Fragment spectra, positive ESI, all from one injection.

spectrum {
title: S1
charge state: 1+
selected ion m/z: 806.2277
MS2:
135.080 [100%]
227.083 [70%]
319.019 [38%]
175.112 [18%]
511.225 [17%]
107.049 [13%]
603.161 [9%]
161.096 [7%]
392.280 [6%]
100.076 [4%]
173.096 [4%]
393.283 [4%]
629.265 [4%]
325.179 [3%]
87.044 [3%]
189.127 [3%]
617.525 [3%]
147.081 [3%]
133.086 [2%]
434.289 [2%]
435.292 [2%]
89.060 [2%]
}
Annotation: Fragments with one fitting formula: 135.080 C9H11O+, 107.049 C7H7O+. RT 414 s.

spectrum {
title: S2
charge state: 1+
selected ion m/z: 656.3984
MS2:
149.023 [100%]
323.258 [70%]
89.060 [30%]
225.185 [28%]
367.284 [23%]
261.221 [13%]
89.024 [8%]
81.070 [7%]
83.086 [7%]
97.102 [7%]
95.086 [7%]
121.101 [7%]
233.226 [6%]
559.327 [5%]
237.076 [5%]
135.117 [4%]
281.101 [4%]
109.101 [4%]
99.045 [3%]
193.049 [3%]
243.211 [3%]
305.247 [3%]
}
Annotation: Fragments with one fitting formula: 121.101 C9H13+, 97.102 C7H13+, 95.086 C7H11+, 89.060 C4H9O2+, 89.024 C3H5O3+, 83.086 C6H11+, 81.070 C6H9+. Possible markers: 89.060 (polyethylene glycol unit). RT 400 s.

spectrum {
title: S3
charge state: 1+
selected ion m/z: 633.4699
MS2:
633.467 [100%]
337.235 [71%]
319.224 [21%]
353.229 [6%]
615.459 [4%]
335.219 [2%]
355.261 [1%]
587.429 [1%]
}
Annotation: Tentative composition C36H66NaO7+. Confidence 0.76. RT 432 s.
Peak assignments: 319.224 = C18H32NaO3+ | 337.235 = C18H34NaO4+ | 353.229 = C18H34NaO5+ | 615.459 = C36H64NaO6+ loss of H2O | 633.467 = C36H66NaO7+ (precursor)

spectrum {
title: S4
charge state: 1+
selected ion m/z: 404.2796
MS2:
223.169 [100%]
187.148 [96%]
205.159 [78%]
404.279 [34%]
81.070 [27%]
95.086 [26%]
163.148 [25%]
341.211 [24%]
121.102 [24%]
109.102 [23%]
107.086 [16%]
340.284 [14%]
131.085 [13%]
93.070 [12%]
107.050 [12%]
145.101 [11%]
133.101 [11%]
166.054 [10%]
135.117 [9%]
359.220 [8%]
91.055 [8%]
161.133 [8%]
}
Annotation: Tentative composition C24H38NO4+. Confidence 0.67. RT 409 s.
Peak assignments: 81.070 = C6H9+ | 91.055 = C7H7+ | 93.070 = C7H9+ | 95.086 = C7H11+ | 107.050 = C7H7O+ | 107.086 = C8H11+ | 109.102 = C8H13+ | 121.102 = C9H13+ | 131.085 = C10H11+ | 133.101 = C10H13+ | 135.117 = C10H15+ | 145.101 = C11H13+ | 161.133 = C12H17+ | 163.148 = C12H19+ | 187.148 = C14H19+ | 205.159 = C14H21O+ | 223.169 = C14H23O2+ | 341.211 = C22H29O3+ loss of C2H9NO | 404.279 = C24H38NO4+ (precursor)

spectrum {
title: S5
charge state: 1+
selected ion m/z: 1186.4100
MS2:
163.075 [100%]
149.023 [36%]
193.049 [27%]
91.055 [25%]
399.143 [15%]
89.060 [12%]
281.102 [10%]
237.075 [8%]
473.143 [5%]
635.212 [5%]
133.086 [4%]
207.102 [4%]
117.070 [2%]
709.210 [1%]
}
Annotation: Fragments with one fitting formula: 91.055 C7H7+, 89.060 C4H9O2+. Possible markers: 91.055 (benzyl or tropylium). RT 398 s.

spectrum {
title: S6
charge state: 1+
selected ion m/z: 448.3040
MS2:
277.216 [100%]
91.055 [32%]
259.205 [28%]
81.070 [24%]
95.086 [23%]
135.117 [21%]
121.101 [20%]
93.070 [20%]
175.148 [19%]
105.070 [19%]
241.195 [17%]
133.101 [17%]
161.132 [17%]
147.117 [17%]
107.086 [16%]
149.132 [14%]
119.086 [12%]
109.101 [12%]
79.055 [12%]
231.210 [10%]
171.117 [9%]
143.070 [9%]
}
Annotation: Ranked ion formulas (unconfirmed): C26H42NO5+ (100% of fragment height). Fragments with one fitting formula: 171.117 C13H15+, 161.132 C12H17+, 149.132 C11H17+, 147.117 C11H15+, 143.070 C7H11O3+, 135.117 C10H15+, 133.101 C10H13+, 121.101 C9H13+, 119.086 C9H11+, 109.101 C8H13+, 107.086 C8H11+, 105.070 C8H9+, 95.086 C7H11+, 93.070 C7H9+, 91.055 C7H7+, 81.070 C6H9+, 79.055 C6H7+. Possible markers: 91.055 (benzyl or tropylium). RT 406 s.

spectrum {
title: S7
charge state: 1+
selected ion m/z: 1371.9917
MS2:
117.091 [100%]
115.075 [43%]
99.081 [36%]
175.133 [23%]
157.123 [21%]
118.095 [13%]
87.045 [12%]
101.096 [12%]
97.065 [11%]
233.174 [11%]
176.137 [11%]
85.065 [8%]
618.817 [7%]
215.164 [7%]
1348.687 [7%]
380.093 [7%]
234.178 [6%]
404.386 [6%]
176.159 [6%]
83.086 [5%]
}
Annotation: Fragments with one fitting formula: 157.123 C9H17O2+, 117.091 C6H13O2+, 115.075 C6H11O2+, 101.096 C6H13O+, 99.081 C6H11O+, 97.065 C6H9O+, 87.045 C4H7O2+, 85.065 C5H9O+. RT 472 s.

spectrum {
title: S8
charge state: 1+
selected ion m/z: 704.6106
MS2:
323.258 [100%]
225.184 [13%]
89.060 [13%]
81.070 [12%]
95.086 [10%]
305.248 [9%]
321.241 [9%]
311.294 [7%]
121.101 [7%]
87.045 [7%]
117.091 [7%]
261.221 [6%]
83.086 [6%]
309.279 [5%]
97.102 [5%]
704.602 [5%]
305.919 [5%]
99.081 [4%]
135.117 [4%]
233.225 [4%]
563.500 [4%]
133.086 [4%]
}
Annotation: Fragments with one fitting formula: 121.101 C9H13+, 117.091 C6H13O2+, 97.102 C7H13+, 95.086 C7H11+, 89.060 C4H9O2+, 87.045 C4H7O2+, 83.086 C6H11+, 81.070 C6H9+. RT 516 s.

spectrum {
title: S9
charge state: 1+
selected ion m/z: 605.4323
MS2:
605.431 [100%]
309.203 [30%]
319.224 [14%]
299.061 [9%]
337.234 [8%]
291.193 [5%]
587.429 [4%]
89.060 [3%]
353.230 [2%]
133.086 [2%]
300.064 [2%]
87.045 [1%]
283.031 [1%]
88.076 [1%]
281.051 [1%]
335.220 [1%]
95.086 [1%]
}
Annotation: Fragments with one fitting formula: 133.086 C6H13O3+, 89.060 C4H9O2+. RT 422 s.

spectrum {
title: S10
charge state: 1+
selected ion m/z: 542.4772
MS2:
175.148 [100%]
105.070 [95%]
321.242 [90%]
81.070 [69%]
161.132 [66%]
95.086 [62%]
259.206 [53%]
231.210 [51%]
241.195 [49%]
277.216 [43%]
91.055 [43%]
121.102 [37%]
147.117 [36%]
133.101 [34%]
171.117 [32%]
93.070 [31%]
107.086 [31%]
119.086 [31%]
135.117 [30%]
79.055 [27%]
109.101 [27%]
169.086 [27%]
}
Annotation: Ranked ion formulas (unconfirmed): C32H64NO5+ (89% of fragment height). Top candidate: [M+NH4]+ of C32H60O5. Under C32H64NO5+: peaks explained: 277.216 C18H29O2+, 259.206 C18H27O+, 241.195 C18H25+, 231.210 C17H27+, 175.148 C13H19+, 171.117 C13H15+, 169.086 C9H13O3+, 161.132 C12H17+, 147.117 C11H15+, 135.117 C10H15+, 133.101 C10H13+, 121.102 C9H13+, 119.086 C9H11+, 109.101 C8H13+, 107.086 C8H11+, 105.070 C8H9+, 95.086 C7H11+, 93.070 C7H9+, 91.055 C7H7+, 81.070 C6H9+, 79.055 C6H7+. RT 510 s.

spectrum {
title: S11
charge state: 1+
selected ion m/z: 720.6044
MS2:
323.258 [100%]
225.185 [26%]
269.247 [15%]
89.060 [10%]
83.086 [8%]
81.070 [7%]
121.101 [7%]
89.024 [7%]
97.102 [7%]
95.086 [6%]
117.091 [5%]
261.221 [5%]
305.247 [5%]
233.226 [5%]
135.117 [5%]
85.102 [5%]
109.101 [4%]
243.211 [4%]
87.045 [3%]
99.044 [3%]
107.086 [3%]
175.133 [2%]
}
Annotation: Ranked ion formulas (unconfirmed): C44H83NO4P+ (100% of fragment height). Fragments with one fitting formula: 121.101 C9H13+, 97.102 C7H13+, 95.086 C7H11+, 89.060 C4H9O2+, 89.024 C3H5O3+, 83.086 C6H11+, 81.070 C6H9+. RT 512 s.

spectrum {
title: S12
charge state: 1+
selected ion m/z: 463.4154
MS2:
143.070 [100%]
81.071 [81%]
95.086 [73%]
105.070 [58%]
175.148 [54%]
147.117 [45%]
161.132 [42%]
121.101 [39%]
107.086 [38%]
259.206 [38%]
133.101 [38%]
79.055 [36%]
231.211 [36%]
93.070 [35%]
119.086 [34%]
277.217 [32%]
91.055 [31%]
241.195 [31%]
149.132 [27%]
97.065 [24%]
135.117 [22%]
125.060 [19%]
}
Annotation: Fragments with one fitting formula: 161.132 C12H17+, 149.132 C11H17+, 147.117 C11H15+, 143.070 C7H11O3+, 135.117 C10H15+, 133.101 C10H13+, 125.060 C7H9O2+, 121.101 C9H13+, 119.086 C9H11+, 107.086 C8H11+, 105.070 C8H9+, 97.065 C6H9O+, 95.086 C7H11+, 93.070 C7H9+, 91.055 C7H7+, 79.055 C6H7+. Possible markers: 91.055 (benzyl or tropylium). RT 523 s.

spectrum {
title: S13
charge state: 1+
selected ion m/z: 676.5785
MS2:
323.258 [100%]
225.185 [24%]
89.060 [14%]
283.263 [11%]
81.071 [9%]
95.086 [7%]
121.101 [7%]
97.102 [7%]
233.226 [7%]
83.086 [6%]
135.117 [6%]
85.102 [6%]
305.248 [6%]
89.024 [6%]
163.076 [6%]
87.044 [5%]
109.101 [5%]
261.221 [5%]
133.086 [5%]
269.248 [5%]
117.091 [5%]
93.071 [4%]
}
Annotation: Ranked ion formulas (unconfirmed): C42H79NO3P+ (95% of fragment height). Fragments with one fitting formula: 135.117 C10H15+, 121.101 C9H13+, 109.101 C8H13+, 97.102 C7H13+, 95.086 C7H11+, 89.060 C4H9O2+, 89.024 C3H5O3+, 87.044 C4H7O2+, 85.102 C6H13+, 83.086 C6H11+. RT 523 s.

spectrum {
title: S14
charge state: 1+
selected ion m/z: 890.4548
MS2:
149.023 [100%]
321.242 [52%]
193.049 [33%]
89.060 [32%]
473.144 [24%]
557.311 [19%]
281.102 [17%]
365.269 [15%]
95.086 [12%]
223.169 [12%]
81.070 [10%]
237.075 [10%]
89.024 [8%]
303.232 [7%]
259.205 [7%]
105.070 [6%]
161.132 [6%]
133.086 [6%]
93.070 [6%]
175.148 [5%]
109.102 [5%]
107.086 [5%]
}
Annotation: Fragments with one fitting formula: 161.132 C12H17+, 133.086 C6H13O3+, 105.070 C8H9+, 95.086 C7H11+, 93.070 C7H9+, 89.060 C4H9O2+, 89.024 C3H5O3+, 81.070 C6H9+. Possible markers: 89.060 (polyethylene glycol unit). RT 401 s.

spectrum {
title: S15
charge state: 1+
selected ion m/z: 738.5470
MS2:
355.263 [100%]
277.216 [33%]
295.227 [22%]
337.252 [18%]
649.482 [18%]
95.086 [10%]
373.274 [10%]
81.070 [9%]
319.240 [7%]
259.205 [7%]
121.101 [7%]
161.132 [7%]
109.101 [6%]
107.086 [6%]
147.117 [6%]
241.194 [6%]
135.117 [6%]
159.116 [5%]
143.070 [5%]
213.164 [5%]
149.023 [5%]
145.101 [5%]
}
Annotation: Ranked ion formulas (unconfirmed): C40H77NNaO9+ (96% of fragment height). Fragments with one fitting formula: 159.116 C12H15+, 147.117 C11H15+, 143.070 C7H11O3+, 135.117 C10H15+, 121.101 C9H13+, 109.101 C8H13+, 107.086 C8H11+, 95.086 C7H11+, 81.070 C6H9+. RT 407 s.

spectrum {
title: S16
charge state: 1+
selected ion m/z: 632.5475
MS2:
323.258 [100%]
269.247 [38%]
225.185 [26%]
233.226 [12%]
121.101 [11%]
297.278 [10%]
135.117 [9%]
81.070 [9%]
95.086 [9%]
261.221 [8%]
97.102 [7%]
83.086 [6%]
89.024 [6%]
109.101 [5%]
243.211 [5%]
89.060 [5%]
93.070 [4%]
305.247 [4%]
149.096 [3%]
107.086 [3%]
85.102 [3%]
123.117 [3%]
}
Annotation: Ranked ion formulas (unconfirmed): C36H74NO7+ (100% of fragment height). Fragments with one fitting formula: 135.117 C10H15+, 121.101 C9H13+, 109.101 C8H13+, 97.102 C7H13+, 95.086 C7H11+, 89.024 C3H5O3+, 83.086 C6H11+, 81.070 C6H9+. RT 525 s.

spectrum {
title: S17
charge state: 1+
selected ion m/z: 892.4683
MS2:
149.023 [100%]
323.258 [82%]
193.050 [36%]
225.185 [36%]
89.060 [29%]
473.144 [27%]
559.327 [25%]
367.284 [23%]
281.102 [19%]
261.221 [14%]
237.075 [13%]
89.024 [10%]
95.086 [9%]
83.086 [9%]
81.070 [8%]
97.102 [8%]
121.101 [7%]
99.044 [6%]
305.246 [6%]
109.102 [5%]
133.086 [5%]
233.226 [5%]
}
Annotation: Fragments with one fitting formula: 133.086 C6H13O3+, 121.101 C9H13+, 109.102 C8H13+, 99.044 C5H7O2+, 97.102 C7H13+, 95.086 C7H11+, 89.060 C4H9O2+, 89.024 C3H5O3+, 83.086 C6H11+, 81.070 C6H9+. Possible markers: 89.060 (polyethylene glycol unit). RT 407 s.

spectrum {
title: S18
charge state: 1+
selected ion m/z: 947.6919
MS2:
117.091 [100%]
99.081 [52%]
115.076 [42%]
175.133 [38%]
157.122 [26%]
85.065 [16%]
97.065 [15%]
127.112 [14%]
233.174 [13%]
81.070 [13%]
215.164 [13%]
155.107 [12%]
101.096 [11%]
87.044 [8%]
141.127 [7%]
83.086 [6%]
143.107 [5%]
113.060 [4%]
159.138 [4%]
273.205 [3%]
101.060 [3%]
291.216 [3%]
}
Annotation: Likely CC(O)COC(C)COC(C)COC(C)COC(C)COC(C)COC(C)COC(C)COC(C)COC(C)COC(C)COC(C)COC(C)COC(C)COC(C)COC(C)CO (C48H98O17, [M+H]+). Likely class: Organooxygen compounds. Confidence 0.73. RT 413 s.
Peak assignments: 81.070 = C6H9+ | 83.086 = C6H11+ | 85.065 = C5H9O+ | 87.044 = C4H7O2+ | 97.065 = C6H9O+ | 99.081 = C6H11O+ | 101.096 = C6H13O+ | 113.060 = C6H9O2+ | 115.076 = C6H11O2+ | 117.091 = C6H13O2+ | 127.112 = C8H15O+ | 141.127 = C9H17O+ | 143.107 = C8H15O2+ | 155.107 = C9H15O2+ | 157.122 = C9H17O2+ | 175.133 = C9H19O3+ | 215.164 = C12H23O3+ | 233.174 = C12H25O4+
Ranked candidates for C48H98O17 [M+H]+: 0.73 CC(O)COC(C)COC(C)COC(C)COC(C)COC(C)COC(C)COC(C)COC(C)COC(C)COC(C)COC(C)COC(C)COC(C)COC(C)COC(C)CO | 0.06 OCCCOCCCOCCCOCCCOCCCOCCCOCCCOCCCOCCCOCCCOCCCOCCCOCCCOCCCOCCCOCCCO | 0.21 other

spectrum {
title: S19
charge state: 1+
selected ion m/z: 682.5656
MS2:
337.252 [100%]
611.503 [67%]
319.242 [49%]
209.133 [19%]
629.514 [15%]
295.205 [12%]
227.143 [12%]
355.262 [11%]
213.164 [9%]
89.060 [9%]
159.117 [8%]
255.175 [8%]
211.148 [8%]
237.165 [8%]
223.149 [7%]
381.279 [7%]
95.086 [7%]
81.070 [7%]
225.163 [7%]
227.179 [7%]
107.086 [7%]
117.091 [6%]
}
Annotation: Fragments with one fitting formula: 159.117 C12H15+, 117.091 C6H13O2+, 107.086 C8H11+, 95.086 C7H11+, 89.060 C4H9O2+, 81.070 C6H9+. RT 512 s.

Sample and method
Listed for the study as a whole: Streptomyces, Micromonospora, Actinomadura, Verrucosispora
Acquired on: Q Exactive
Preparation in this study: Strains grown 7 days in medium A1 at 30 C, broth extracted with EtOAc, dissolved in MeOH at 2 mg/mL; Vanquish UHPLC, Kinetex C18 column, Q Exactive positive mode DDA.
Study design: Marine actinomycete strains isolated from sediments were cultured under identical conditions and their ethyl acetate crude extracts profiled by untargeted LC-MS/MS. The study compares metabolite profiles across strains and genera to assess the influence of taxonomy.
Sample: method: Q Exactive, C18, positive mode; strain: PTE-013; medium: medium A1; extract: ethyl acetate; time: 7 days; material: bacterial culture crude extract
Title: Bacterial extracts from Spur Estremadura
